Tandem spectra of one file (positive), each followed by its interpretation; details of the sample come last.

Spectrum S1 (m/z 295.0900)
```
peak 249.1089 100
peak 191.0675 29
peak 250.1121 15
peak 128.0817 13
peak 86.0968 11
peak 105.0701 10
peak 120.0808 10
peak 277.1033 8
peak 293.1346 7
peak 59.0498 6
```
Fragments with one fitting formula: 128.0817 C5H10N3O+, 105.0701 C8H9+, 86.0968 C5H12N+, 59.0498 C3H7O+. No confident formula. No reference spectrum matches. Retention time: 10.3 min.

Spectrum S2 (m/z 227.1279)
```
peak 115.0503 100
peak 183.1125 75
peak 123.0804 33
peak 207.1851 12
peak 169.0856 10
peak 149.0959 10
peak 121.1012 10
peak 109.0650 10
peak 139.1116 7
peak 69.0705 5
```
Fragments with one fitting formula: 121.1012 C9H13+, 109.0650 C7H9O+, 69.0705 C5H9+. No confident formula. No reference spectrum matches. Retention time: 10.3 min.

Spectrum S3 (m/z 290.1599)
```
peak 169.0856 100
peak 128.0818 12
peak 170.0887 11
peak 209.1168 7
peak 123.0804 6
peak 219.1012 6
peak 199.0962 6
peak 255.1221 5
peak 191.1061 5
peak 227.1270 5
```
Fragments with one fitting formula: 128.0818 C5H10N3O+. No confident formula. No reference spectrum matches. Retention time: 10.3 min.

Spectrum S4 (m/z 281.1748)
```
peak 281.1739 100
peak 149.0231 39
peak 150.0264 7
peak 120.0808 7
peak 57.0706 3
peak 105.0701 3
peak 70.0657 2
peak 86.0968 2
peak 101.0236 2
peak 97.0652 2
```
Fragments with one fitting formula: 120.0808 C8H10N+, 105.0701 C8H9+, 86.0968 C5H12N+, 70.0657 C4H8N+, 57.0706 C4H9+. No confident formula. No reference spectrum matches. Retention time: 10.3 min.

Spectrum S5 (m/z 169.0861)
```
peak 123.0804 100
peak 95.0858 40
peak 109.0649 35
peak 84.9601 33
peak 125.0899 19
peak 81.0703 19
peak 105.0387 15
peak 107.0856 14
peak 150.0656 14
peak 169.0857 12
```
Fragments with one fitting formula: 109.0649 C7H9O+, 107.0856 C8H11+, 95.0858 C7H11+, 81.0703 C6H9+. No confident formula. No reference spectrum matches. Retention time: 10.3 min.

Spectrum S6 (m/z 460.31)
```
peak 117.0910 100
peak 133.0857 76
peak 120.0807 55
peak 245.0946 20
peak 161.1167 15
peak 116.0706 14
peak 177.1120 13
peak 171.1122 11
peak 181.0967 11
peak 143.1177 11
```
Fragments with one fitting formula: 120.0807 C8H10N+, 116.0706 C5H10NO2+. No confident formula. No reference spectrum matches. Retention time: 10.3 min.

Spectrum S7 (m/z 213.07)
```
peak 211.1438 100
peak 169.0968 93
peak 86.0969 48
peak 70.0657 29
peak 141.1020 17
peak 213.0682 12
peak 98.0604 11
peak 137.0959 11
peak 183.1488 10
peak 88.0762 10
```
Fragments with one fitting formula: 98.0604 C5H8NO+, 88.0762 C4H10NO+, 86.0969 C5H12N+, 70.0657 C4H8N+. No confident formula. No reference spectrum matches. Retention time: 10.4 min.

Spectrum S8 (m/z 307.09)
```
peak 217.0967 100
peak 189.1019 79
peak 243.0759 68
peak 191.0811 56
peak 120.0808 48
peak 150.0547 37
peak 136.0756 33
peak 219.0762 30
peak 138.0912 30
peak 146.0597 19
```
Fragments with one fitting formula: 120.0808 C8H10N+. No confident formula. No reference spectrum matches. Retention time: 10.4 min.

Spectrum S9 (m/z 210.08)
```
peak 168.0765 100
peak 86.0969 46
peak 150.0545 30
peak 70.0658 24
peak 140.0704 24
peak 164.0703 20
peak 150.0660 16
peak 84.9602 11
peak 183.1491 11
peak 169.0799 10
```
Fragments with one fitting formula: 86.0969 C5H12N+, 70.0658 C4H8N+. No confident formula. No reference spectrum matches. Retention time: 10.4 min.

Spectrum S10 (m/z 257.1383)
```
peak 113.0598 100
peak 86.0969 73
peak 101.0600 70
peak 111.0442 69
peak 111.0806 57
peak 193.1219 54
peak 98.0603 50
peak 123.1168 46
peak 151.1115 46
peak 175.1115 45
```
Fragments with one fitting formula: 123.1168 C9H15+, 113.0598 C6H9O2+, 111.0806 C7H11O+, 111.0442 C6H7O2+, 101.0600 C5H9O2+, 98.0603 C5H8NO+, 86.0969 C5H12N+. No confident formula. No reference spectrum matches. Retention time: 10.4 min.

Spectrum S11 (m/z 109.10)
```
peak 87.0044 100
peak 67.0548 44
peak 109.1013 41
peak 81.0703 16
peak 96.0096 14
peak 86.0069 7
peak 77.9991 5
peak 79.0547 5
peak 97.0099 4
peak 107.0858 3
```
Fragments with one fitting formula: 81.0703 C6H9+, 67.0548 C5H7+. No confident formula. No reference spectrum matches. Retention time: 10.4 min.

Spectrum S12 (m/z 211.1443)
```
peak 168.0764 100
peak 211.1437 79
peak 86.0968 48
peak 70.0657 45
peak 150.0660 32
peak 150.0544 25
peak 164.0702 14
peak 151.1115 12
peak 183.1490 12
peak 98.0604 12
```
Fragments with one fitting formula: 98.0604 C5H8NO+, 86.0968 C5H12N+, 70.0657 C4H8N+. No confident formula. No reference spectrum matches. Retention time: 10.4 min.

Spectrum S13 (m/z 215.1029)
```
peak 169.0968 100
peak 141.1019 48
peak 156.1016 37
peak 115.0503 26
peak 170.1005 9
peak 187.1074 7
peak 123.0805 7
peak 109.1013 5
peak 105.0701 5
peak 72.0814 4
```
Fragments with one fitting formula: 123.0805 C8H11O+, 115.0503 C4H7N2O2+. No confident formula. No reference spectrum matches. Retention time: 10.4 min.

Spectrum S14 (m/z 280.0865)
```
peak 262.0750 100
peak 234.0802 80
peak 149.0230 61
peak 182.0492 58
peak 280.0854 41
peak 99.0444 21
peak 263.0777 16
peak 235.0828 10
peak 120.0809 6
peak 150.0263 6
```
Fragments with one fitting formula: 120.0809 C8H10N+, 99.0444 C5H7O2+. No confident formula. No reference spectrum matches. Retention time: 10.4 min.

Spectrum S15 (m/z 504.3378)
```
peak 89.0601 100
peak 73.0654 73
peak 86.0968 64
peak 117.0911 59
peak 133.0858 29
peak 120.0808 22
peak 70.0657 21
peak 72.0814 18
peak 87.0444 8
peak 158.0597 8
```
Fragments with one fitting formula: 120.0808 C8H10N+, 117.0911 C6H13O2+, 89.0601 C4H9O2+, 87.0444 C4H7O2+, 86.0968 C5H12N+, 73.0654 C4H9O+, 72.0814 C4H10N+, 70.0657 C4H8N+. No confident formula. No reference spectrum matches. Retention time: 10.4 min.

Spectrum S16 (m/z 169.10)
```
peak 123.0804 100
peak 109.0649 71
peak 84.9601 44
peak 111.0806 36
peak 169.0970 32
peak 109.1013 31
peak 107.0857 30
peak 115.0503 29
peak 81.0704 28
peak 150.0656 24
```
Fragments with one fitting formula: 107.0857 C8H11+, 81.0704 C6H9+. No confident formula. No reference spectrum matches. Retention time: 10.4 min.

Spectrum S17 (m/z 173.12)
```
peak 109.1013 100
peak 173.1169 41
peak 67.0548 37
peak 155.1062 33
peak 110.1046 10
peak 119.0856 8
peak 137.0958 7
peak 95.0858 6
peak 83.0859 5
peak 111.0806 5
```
Fragments with one fitting formula: 119.0856 C9H11+. No confident formula. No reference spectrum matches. Retention time: 10.4 min.

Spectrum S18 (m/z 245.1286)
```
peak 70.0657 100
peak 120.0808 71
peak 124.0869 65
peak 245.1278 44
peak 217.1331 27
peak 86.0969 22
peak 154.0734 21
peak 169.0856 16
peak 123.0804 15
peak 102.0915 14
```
Fragments with one fitting formula: 124.0869 C6H10N3+, 120.0808 C8H10N+, 86.0969 C5H12N+, 70.0657 C4H8N+. No confident formula. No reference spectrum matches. Retention time: 10.4 min.

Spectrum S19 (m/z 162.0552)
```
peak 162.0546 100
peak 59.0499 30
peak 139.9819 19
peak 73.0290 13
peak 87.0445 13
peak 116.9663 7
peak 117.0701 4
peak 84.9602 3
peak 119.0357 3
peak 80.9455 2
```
Fragments with one fitting formula: 119.0357 C5H3N4+, 59.0499 C3H7O+. No confident formula. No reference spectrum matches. Retention time: 10.4 min.

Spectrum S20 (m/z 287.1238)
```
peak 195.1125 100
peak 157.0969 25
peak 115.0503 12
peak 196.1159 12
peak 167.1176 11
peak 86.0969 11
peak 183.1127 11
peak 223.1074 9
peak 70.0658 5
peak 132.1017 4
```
Fragments with one fitting formula: 115.0503 C4H7N2O2+, 86.0969 C5H12N+. No confident formula. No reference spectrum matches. Retention time: 10.4 min.

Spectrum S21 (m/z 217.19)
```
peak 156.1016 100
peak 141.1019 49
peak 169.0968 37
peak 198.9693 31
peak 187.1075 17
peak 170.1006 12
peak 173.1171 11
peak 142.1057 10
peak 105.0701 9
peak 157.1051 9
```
No confident formula. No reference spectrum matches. Retention time: 10.5 min.

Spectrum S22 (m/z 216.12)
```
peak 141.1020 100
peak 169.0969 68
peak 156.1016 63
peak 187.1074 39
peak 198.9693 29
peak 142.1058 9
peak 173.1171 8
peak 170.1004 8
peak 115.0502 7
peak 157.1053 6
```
No confident formula. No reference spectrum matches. Retention time: 10.5 min.

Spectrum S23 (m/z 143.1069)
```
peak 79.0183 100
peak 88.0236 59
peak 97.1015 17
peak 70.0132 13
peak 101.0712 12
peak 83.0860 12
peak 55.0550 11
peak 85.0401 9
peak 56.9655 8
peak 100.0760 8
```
Fragments with one fitting formula: 101.0712 C4H9N2O+, 100.0760 C5H10NO+, 97.1015 C7H13+, 85.0401 C3H5N2O+, 83.0860 C6H11+, 55.0550 C4H7+. No confident formula. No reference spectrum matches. Retention time: 10.5 min.

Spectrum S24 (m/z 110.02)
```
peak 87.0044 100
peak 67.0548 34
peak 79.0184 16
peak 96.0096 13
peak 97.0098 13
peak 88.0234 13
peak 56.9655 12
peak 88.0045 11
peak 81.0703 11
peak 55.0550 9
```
No confident formula. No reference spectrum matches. Retention time: 10.5 min.

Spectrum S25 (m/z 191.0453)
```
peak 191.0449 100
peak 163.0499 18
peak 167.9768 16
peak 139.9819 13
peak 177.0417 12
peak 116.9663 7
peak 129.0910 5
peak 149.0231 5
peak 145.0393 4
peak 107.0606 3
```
No confident formula. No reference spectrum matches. Retention time: 10.5 min.

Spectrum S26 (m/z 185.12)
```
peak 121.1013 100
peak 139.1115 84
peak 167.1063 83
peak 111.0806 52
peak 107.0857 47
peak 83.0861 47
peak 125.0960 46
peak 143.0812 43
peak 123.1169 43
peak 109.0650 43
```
No confident formula. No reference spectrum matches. Retention time: 10.5 min.

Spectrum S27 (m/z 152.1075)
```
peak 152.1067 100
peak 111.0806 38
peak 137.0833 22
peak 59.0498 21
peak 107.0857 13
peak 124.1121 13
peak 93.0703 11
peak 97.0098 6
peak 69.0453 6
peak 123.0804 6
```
Fragments with one fitting formula: 124.1121 C8H14N+, 111.0806 C7H11O+, 107.0857 C8H11+, 93.0703 C7H9+, 59.0498 C3H7O+. No confident formula. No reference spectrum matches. Retention time: 10.5 min.

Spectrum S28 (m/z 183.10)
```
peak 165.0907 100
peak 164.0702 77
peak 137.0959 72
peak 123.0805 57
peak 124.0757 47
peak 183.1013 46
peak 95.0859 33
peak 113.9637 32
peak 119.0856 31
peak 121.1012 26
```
Fragments with one fitting formula: 124.0757 C7H10NO+, 123.0805 C8H11O+, 121.1012 C9H13+, 119.0856 C9H11+, 95.0859 C7H11+. No confident formula. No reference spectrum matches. Retention time: 10.6 min.

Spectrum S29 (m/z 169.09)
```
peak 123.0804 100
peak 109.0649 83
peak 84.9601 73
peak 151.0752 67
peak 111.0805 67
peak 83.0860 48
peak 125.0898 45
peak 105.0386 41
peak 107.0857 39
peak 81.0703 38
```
No confident formula. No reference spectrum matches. Retention time: 10.6 min.

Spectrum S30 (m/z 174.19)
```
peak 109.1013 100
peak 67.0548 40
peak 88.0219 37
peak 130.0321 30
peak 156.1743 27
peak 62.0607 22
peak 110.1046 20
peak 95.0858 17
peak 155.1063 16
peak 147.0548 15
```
No confident formula. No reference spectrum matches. Retention time: 10.6 min.

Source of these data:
Sample origin: Nostoc punctiforme
Mass spectrometer: Q Exactive
Preparation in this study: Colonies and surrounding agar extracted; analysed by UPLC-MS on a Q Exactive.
Run details: medium: BG110 agar (no nitrogen); strain: ATCC 29133 (PCC 73102); extract: colony and surrounding agar; genotype: wild type
Study: Nostoc punctiforme ATCC 29133
